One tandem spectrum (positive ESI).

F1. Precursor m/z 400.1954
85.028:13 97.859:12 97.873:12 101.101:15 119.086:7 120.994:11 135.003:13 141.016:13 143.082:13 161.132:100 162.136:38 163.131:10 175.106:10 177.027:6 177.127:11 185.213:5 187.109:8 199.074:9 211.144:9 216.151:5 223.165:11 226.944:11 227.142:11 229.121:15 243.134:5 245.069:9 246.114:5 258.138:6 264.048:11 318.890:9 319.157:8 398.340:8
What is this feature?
[M+NH4]+ of C19H26O8; a weak lead is CC(C)Cc1ccc(C(C)C(=O)OC2OC(C(=O)O)C(O)C(O)C2O)cc1 or something close to it. Much of the strong signal is not assigned to this ion. Observed at 5.2 min.

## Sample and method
Species: Homo sapiens
MS platform: maXis
Method: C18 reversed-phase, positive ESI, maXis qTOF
Material: sputum
Dataset: Cross Sectional CF Sputum Samples
